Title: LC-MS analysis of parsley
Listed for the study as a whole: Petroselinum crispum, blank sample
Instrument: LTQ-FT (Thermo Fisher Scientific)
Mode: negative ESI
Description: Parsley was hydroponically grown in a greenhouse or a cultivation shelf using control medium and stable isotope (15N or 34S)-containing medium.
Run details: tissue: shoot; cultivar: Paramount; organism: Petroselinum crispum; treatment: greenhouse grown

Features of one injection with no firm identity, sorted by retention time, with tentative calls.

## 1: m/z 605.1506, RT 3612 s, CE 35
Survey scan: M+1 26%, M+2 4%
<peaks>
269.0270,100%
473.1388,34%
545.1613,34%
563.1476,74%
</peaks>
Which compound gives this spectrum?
Composition C28H29O15-; not identified further. This scan alone may not settle the call.

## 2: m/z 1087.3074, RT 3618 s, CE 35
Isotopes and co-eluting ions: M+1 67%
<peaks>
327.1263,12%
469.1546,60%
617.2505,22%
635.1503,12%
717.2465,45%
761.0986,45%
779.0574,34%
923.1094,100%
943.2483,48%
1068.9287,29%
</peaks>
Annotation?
Tentative composition C54H55O24-.

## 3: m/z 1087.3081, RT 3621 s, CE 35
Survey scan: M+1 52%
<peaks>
469.0674,31%
615.1533,11% "C33H27O12-"
617.0281,19% "C22H17O21-"
635.0887,8% "C27H23O18-"
717.2095,57% "C27H41O22-"
761.1559,43% "C34H33O20-"
779.2277,32% "C32H43O22-"
923.1326,100%
943.2245,35%
1069.1423,25%
</peaks>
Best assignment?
Tentative composition C54H55O24-. Confidence 0.57.

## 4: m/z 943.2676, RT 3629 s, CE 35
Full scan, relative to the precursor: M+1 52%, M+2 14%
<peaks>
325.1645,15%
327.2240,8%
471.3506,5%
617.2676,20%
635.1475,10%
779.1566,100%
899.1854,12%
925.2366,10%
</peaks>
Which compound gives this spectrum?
Tentative composition C48H47O20-. This scan alone may not settle the call.

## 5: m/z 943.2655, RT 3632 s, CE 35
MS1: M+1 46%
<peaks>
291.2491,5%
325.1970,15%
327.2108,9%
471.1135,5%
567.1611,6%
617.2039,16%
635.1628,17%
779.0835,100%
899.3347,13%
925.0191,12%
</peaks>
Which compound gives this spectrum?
Tentative composition C48H47O20-. Some main peaks are unassigned, so the spectrum may be mixed.

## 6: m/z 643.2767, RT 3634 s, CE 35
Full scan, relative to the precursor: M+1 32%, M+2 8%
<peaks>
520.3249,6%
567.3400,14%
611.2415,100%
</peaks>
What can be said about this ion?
Tentative composition C35H39N4O8-.

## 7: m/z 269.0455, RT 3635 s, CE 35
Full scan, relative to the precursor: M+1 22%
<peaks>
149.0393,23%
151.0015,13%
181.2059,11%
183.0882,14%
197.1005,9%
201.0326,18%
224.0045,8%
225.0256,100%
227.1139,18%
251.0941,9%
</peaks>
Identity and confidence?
Tentative composition C15H9O5-. Some main peaks are unassigned, so the spectrum may be mixed.

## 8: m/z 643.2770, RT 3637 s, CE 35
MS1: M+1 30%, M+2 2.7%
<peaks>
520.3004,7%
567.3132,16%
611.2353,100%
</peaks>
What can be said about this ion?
Tentative composition C35H39N4O8-. This scan alone may not settle the call.

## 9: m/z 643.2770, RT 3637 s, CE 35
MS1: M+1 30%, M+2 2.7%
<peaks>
521.2310,5% "C29H33N2O7-"
567.4592,5%
568.2840,13% "C34H38N3O5-"
611.2491,17% "C34H35N4O7-"
612.2614,100% "C34H36N4O7-•"
</peaks>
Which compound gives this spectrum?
Tentative composition C35H39N4O8-. Confidence 0.59.

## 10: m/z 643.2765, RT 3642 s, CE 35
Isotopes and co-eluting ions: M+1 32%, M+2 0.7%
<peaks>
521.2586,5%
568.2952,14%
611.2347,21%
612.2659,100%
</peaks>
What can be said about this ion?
Tentative composition C35H39N4O8-. This scan alone may not settle the call.

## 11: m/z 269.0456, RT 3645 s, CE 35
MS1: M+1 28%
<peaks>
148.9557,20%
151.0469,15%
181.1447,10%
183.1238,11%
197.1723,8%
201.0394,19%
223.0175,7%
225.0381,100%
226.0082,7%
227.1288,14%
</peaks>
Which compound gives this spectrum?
Tentative composition C15H9O5-. This scan alone may not settle the call. Some main peaks are unassigned, so the spectrum may be mixed.

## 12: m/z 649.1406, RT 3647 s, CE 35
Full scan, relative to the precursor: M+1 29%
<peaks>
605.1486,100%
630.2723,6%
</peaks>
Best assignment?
Tentative formulas, best first: C29H29O17-, score 0.64.

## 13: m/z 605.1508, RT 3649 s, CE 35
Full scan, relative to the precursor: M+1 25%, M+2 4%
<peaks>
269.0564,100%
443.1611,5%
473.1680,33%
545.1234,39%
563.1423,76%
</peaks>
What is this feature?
Tentative composition C28H29O15-. This scan alone may not settle the call. Some main peaks are unassigned, so the spectrum may be mixed.

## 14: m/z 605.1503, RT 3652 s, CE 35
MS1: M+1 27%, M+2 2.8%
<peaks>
269.1397,100% "C14H21O5-"
311.1305,5%
473.2131,29%
545.2086,38%
563.1382,66% "C26H27O14-"
</peaks>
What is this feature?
Tentative composition C28H29O15-. This scan alone may not settle the call. Confidence 0.70.

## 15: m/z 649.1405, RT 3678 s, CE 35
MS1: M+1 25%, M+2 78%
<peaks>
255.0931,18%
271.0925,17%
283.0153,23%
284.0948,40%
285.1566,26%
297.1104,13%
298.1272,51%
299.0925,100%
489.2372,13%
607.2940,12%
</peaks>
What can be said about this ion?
Tentative formulas, best first: C33H30ClN2O8S-, score 0.09.

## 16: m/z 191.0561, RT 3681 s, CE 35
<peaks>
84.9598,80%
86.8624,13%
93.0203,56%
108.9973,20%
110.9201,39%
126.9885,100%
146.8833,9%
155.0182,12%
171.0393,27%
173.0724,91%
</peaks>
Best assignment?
Tentative composition C7H11O6-. Some main peaks are unassigned, so the spectrum may be mixed.

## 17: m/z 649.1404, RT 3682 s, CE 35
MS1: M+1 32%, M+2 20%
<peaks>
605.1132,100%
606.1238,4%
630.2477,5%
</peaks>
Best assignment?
Tentative formulas, best first: C29H29O17-, score 0.71.

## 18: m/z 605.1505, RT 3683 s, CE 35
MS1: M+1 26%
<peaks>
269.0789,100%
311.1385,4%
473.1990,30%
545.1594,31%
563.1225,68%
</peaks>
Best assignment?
Composition C28H29O15-; not identified further. This scan alone may not settle the call. Some main peaks are unassigned, so the spectrum may be mixed.

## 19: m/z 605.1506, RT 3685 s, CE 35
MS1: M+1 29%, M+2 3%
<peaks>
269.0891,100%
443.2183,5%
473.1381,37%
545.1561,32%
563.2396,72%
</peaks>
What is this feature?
Composition C28H29O15-; not identified further. This scan alone may not settle the call.

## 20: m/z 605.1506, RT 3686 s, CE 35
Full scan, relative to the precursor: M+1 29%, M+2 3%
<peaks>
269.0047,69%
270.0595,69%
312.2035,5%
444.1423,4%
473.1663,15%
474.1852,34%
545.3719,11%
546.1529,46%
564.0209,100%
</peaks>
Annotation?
Composition C28H29O15-; not identified further. This scan alone may not settle the call. Some main peaks are unassigned, so the spectrum may be mixed.

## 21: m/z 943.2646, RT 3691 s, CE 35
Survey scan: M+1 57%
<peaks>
291.1579,21%
325.1541,32%
471.1184,5%
617.1708,43% "C26H33O17-"
635.2899,5%
779.1611,100% "C41H31O16-"
</peaks>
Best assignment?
Tentative composition C48H47O20-. This scan alone may not settle the call. Confidence 0.73.

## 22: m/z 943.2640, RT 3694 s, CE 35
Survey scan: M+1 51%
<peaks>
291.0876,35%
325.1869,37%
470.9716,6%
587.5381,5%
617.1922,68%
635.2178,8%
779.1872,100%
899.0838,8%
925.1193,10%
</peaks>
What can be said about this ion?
Tentative composition C48H47O20-. This scan alone may not settle the call.

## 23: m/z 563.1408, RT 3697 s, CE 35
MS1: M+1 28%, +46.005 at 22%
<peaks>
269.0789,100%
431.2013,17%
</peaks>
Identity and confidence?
Tentative composition C26H27O14-. This ion alone may not settle the call. Some main peaks are unassigned, so the spectrum may be mixed.

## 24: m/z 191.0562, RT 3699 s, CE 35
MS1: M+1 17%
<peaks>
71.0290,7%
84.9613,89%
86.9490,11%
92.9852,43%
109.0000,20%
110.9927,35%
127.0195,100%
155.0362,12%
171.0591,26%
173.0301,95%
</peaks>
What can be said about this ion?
Tentative composition C7H11O6-. This scan alone may not settle the call. Some main peaks are unassigned, so the spectrum may be mixed.

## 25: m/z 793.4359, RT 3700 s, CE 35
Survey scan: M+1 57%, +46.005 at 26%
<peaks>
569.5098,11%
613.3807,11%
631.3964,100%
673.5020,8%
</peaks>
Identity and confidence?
Composition C42H65O14-; not identified further. This scan alone may not settle the call.

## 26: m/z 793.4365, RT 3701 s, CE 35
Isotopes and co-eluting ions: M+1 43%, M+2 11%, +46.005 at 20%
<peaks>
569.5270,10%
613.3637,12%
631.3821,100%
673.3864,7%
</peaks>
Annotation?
Composition C42H65O14-; not identified further.

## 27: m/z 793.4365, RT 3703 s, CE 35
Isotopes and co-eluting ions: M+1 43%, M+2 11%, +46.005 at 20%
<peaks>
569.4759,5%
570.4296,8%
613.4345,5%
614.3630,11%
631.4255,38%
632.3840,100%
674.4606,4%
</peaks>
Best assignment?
Composition C42H65O14-; not identified further. This scan alone may not settle the call.

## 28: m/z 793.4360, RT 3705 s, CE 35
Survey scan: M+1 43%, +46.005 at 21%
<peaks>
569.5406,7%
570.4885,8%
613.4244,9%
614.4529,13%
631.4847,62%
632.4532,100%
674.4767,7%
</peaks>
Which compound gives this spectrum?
Composition C42H65O14-; not identified further. This scan alone may not settle the call. Some main peaks are unassigned, so the spectrum may be mixed.

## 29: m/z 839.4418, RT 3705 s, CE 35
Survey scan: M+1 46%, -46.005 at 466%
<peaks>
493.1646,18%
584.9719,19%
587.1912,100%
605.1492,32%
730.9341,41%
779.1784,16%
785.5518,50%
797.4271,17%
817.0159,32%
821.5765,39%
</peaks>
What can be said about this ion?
Tentative composition C43H67O16-. Some main peaks are unassigned, so the spectrum may be mixed.

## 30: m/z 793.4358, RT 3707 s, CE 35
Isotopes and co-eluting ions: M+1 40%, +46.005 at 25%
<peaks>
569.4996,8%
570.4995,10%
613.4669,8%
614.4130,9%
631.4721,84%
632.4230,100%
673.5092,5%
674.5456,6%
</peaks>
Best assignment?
Composition C42H65O14-; not identified further. This scan alone may not settle the call. Some main peaks are unassigned, so the spectrum may be mixed.
